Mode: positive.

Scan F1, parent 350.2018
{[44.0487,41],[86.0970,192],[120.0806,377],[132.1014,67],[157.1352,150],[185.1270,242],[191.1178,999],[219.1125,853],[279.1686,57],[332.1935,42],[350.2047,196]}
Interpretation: By mass alone: 120.0806 C8H10N+, 86.0970 C5H12N+. Often a marker: 120.0806 (phenylalanine immonium), 86.0970 (leucine or isoleucine immonium); isomers are possible. No confident formula. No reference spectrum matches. It comes off at 189 s.

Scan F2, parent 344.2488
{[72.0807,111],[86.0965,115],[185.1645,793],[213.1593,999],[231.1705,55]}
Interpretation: By mass alone: 86.0965 C5H12N+, 72.0807 C4H10N+. No confident formula. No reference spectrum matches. It comes off at 187 s.

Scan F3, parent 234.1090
{[107.0491,257] [C7H7O+],[128.0703,383] [C6H10NO2+],[206.1173,17] [C12H16NO2+ (CO lost)],[234.1130,999] [precursor]}
Interpretation: Ion C13H16NO3+, likely [M+H]+ of C13H15NO3; structure open. Confidence 0.84. It comes off at 186 s.

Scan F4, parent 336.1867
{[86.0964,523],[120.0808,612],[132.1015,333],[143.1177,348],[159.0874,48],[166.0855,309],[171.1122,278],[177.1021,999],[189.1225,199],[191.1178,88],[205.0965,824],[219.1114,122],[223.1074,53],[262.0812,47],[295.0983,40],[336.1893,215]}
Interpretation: By mass alone: 120.0808 C8H10N+, 86.0964 C5H12N+. Often a marker: 120.0808 (phenylalanine immonium), 86.0964 (leucine or isoleucine immonium); isomers are possible. No confident formula. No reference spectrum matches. It comes off at 188 s.

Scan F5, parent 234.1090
{[107.0489,229] [C7H7O+],[128.0700,371] [C6H10NO2+],[206.1170,16] [C12H16NO2+ (CO lost)],[234.1125,999] [precursor]}
Interpretation: Ion C13H16NO3+, likely [M+H]+ of C13H15NO3; structure open. Confidence 0.84. It comes off at 188 s.

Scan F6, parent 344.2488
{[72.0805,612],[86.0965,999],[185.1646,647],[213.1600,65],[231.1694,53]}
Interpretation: By mass alone: 86.0965 C5H12N+, 72.0805 C4H10N+. Often a marker: 86.0965 (leucine or isoleucine immonium); isomers are possible. No confident formula. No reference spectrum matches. It comes off at 185 s.

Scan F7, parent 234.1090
{[107.0490,244] [C7H7O+],[128.0702,300] [C6H10NO2+],[234.1126,999] [precursor]}
Interpretation: Ion C13H16NO3+, likely [M+H]+ of C13H15NO3; structure open. Confidence 0.84. It comes off at 190 s.

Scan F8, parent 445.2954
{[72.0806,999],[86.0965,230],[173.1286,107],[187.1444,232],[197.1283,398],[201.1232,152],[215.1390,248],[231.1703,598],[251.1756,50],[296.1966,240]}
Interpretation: By mass alone: 86.0965 C5H12N+, 72.0806 C4H10N+. Often a marker: 86.0965 (leucine or isoleucine immonium); isomers are possible. No confident formula. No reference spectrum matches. It comes off at 187 s.

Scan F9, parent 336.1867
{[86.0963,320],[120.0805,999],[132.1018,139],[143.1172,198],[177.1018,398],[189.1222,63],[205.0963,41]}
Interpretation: By mass alone: 120.0805 C8H10N+, 86.0963 C5H12N+. Often a marker: 120.0805 (phenylalanine immonium), 86.0963 (leucine or isoleucine immonium); isomers are possible. No confident formula. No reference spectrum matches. It comes off at 188 s.

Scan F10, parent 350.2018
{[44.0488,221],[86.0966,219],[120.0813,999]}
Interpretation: By mass alone: 120.0813 C8H10N+, 86.0966 C5H12N+, 44.0488 C2H6N+. Often a marker: 120.0813 (phenylalanine immonium), 86.0966 (leucine or isoleucine immonium); isomers are possible. No confident formula. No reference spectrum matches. It comes off at 189 s.

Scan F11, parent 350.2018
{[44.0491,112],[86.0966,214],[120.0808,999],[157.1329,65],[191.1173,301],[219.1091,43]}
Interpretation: By mass alone: 120.0808 C8H10N+, 86.0966 C5H12N+, 44.0491 C2H6N+. Often a marker: 120.0808 (phenylalanine immonium), 86.0966 (leucine or isoleucine immonium); isomers are possible. No confident formula. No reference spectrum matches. It comes off at 189 s.

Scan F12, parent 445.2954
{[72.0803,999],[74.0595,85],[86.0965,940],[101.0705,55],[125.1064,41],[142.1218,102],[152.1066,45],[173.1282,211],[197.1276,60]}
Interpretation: By mass alone: 101.0705 C4H9N2O+, 86.0965 C5H12N+, 74.0595 C3H8NO+, 72.0803 C4H10N+. Often a marker: 86.0965 (leucine or isoleucine immonium); isomers are possible. No confident formula. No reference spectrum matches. It comes off at 187 s.

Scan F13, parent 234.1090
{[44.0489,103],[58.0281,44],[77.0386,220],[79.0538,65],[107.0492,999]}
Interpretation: Ranked ion formulas (unconfirmed): C11H15F3NO+ 0.89. Top candidate: [M+H]+ of C11H14F3NO. If C11H15F3NO+: fragment formulas: 107.0492 C7H7O+, 79.0538 C6H7+, 58.0281 C2H4NO+, 44.0489 C2H6N+. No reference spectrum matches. It comes off at 186 s.

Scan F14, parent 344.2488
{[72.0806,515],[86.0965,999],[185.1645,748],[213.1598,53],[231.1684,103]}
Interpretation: By mass alone: 86.0965 C5H12N+, 72.0806 C4H10N+. Often a marker: 86.0965 (leucine or isoleucine immonium); isomers are possible. No confident formula. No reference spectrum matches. It comes off at 187 s.

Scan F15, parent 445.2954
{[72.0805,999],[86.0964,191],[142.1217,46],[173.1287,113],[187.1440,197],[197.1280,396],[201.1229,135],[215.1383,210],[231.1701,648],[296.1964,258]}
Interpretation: By mass alone: 86.0964 C5H12N+, 72.0805 C4H10N+. Often a marker: 86.0964 (leucine or isoleucine immonium); isomers are possible. No confident formula. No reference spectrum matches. It comes off at 187 s.

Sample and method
Organism or sample type: Penicillium atrosanguineum
Acquired on: 6545 Q-TOF LC/MS
Preparation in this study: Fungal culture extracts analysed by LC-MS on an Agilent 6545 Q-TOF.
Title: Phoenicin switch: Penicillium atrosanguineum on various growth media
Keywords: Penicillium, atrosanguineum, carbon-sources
